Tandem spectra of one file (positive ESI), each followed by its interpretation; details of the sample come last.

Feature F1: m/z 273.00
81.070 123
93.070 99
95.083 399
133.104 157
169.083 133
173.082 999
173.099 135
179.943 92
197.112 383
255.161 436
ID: Reads as inorganic or metal-containing ion. This scan alone may not settle the call. RT = 9.7 min

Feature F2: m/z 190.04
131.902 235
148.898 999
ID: Reads as inorganic or metal-containing ion. This scan alone may not settle the call. RT = 9.7 min

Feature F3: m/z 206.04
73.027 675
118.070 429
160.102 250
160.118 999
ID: Reads as inorganic or metal-containing ion. This scan alone may not settle the call. RT = 9.7 min

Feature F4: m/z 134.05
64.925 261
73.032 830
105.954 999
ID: Reads as inorganic or metal-containing ion. This scan alone may not settle the call. RT = 9.7 min

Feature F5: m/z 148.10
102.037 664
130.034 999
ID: Reads as inorganic or metal-containing ion. This scan alone may not settle the call. RT = 9.7 min

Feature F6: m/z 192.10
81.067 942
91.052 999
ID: Reads as inorganic or metal-containing ion. This scan alone may not settle the call. RT = 9.7 min

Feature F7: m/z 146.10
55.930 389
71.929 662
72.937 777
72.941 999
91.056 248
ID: Reads as inorganic or metal-containing ion. This scan alone may not settle the call. RT = 9.7 min

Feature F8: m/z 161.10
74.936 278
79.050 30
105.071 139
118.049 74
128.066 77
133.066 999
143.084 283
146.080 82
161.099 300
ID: Reads as inorganic or metal-containing ion. This scan alone may not settle the call. RT = 9.7 min

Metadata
Organism or sample type: Mus musculus
Mass spectrometer: ABI Sciex 5600 TripleTOF
Material: serum
Treatment: none (chow diet)
Genotype: Ahr heterozygous (Ahr+/-)
Sample: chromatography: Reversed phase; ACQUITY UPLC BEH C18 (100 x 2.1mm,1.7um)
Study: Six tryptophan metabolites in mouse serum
